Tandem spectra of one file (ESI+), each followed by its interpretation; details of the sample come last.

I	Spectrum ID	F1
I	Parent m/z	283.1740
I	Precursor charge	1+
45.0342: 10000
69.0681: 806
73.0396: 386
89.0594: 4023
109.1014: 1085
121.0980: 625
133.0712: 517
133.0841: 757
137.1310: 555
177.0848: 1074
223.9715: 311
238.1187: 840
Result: [M+H]+ of C12H26O7; best candidate, uncertain: Hexaethylene glycol, OCCOCCOCCOCCOCCOCCO. The call may need more than this one scan. Confidence 0.55. Retention 933 s.
Chance of each structure for C12H26O7 [M+H]+: Hexaethylene glycol, OCCOCCOCCOCCOCCOCCO (55%) | not listed (45%)
Assigned peaks: 45.0342 C2H5O+ | 89.0594 C4H9O2+ | 109.1014 C8H13+

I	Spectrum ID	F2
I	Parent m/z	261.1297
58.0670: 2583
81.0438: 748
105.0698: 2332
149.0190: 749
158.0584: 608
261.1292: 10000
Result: By mass alone: 105.0698 C8H9+, 81.0438 C4H5N2+. No formula scored well. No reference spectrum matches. Retention 938 s.

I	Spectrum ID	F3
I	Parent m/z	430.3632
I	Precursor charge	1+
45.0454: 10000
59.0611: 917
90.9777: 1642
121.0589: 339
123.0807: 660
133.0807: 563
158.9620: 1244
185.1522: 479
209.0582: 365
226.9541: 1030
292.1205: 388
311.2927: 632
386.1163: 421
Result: By mass alone: 123.0807 C8H11O+, 59.0611 C2H7N2+. Candidate ion formulas, none certain: C23H48N3O4+, score 0.13. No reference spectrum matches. Retention 939 s.

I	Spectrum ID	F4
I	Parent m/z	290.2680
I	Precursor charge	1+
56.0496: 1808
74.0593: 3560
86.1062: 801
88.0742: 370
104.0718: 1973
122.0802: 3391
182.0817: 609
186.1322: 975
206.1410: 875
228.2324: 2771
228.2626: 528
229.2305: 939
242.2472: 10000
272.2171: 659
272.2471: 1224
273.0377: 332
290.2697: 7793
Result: Tentative composition C16H36NO3+. The call may need more than this one scan. Confidence 0.72. Retention 940 s.
Chance of each structure for C16H35NO3 [M+H]+: N,N-bis(2-hydroxyethyl)dodecan-1-amine oxide, CCCCCCCCCCCC[N+]([O-])(CCO)CCO (34%) | not listed (66%)
Assigned peaks: 56.0496 C3H6N+ | 74.0593 C3H8NO+ | 122.0802 C4H12NO3+ | 228.2324 C14H30NO+ | 242.2472 C15H32NO+ | 290.2697 C16H36NO3+ (precursor)

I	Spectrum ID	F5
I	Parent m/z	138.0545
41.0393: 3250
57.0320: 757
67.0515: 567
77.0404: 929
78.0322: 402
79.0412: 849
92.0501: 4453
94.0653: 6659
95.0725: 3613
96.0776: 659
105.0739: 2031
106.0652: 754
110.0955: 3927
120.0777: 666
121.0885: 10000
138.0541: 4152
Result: Ion formula C7H8NO2+; adduct and structure open. Retention 945 s.

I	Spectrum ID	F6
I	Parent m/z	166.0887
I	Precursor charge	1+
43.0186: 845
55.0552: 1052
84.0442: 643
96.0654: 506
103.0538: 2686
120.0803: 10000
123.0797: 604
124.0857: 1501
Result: By mass alone: 43.0186 C2H3O+. No formula scored well. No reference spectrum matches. Retention 947 s.

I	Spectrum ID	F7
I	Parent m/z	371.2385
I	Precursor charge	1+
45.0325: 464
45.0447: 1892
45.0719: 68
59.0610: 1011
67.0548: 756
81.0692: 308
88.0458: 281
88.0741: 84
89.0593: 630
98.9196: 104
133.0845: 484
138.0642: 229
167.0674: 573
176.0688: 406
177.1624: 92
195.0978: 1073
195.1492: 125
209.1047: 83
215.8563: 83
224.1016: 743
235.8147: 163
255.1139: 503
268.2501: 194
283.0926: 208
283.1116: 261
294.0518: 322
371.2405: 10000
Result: By mass alone: 89.0593 C4H9O2+, 81.0692 C6H9+, 67.0548 C5H7+, 59.0610 C2H7N2+, 45.0325 C2H5O+. Possible markers: 89.0593 (polyethylene glycol unit). No formula scored well. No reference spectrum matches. Retention 949 s.

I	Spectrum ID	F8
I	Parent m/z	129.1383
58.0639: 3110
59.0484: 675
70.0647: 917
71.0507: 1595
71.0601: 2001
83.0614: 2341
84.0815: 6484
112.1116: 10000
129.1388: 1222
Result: Ion C7H17N2+, likely [M+H]+ of C7H16N2; structure open. Confidence 0.90. Retention 968 s.
Chance of each structure for C7H16N2 [M+H]+: 3-pyrrolidin-1-ylpropan-1-amine, NCCCN1CCCC1 (23%) | not listed (77%)
Assigned peaks: 70.0647 C4H8N+ | 71.0601 C3H7N2+ | 84.0815 C5H10N+ | 112.1116 C7H14N+ | 129.1388 C7H17N2+ (precursor)

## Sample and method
Organism or sample type: Homo sapiens
Instrument: 6545 Q-TOF LC/MS
Study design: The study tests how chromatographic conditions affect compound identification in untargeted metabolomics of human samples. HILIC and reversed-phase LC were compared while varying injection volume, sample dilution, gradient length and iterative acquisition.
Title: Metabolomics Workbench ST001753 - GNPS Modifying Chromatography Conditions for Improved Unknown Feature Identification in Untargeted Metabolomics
